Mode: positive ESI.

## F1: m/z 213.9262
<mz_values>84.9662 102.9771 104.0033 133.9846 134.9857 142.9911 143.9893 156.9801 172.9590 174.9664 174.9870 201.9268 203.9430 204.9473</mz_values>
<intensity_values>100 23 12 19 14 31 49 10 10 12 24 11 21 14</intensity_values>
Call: Reads as inorganic or metal-containing ion. A better scan would help confirm this. Observed at 2.1 min.

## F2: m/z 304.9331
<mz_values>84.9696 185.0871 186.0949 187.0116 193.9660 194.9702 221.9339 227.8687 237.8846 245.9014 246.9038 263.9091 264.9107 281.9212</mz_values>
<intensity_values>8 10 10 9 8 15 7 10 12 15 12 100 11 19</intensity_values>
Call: Reads as inorganic or metal-containing ion. A better scan would help confirm this. Observed at 2.1 min.

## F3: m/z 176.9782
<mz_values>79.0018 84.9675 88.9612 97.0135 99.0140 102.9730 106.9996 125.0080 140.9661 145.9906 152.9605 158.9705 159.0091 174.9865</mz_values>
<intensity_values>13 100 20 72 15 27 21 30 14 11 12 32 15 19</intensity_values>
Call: Losses from the precursor: HPO3 to 97.0135, H3PO4 to 79.0018. No confident formula. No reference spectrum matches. Observed at 2.2 min.

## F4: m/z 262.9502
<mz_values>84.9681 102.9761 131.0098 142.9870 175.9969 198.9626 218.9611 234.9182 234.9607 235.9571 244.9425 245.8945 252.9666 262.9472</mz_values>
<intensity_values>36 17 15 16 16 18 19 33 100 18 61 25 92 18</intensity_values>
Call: Losses from the precursor: H2O to 244.9425, CO2 to 218.9611. No confident formula. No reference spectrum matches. Observed at 2.2 min.

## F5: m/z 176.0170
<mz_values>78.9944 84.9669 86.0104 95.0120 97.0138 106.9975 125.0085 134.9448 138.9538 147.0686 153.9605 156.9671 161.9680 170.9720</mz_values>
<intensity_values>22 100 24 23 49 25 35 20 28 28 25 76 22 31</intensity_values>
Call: No confident formula. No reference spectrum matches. Observed at 2.2 min.

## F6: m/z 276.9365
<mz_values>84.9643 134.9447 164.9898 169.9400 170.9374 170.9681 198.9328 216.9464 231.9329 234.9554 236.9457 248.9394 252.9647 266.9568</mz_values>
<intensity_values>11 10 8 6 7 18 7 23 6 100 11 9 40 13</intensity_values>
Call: Reads as inorganic or metal-containing ion. A better scan would help confirm this. Observed at 2.2 min.

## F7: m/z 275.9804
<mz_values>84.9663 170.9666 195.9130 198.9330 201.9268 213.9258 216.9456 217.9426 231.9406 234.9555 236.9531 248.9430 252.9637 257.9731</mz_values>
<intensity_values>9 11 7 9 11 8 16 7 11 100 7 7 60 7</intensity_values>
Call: Reads as inorganic or metal-containing ion. A better scan would help confirm this. Observed at 2.2 min.

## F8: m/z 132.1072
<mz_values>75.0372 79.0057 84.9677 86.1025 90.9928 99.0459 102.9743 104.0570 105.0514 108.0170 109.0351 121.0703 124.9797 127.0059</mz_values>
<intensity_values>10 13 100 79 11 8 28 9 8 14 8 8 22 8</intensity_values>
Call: Losses from the precursor: CH2O2 to 86.1025. No confident formula. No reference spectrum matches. Observed at 2.2 min.

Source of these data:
Source: Mus musculus
Instrument: impact
Preparation in this study: Tissue homogenized in 50% methanol (aqueous) then 3:1 dichloromethane:methanol (organic); UHPLC C8 column, water/acetonitrile with 0.1% formic acid; Bruker Maxis Impact HD QTOF, positive mode, data-dependent MS/MS.
Treatment: Leishmania major infection
Extract: aqueous (50% methanol)
Material: ear tissue, lesion site or matched center
Time: 8 weeks post-infection
Data set: Leishmania major ear infection Apr 2017
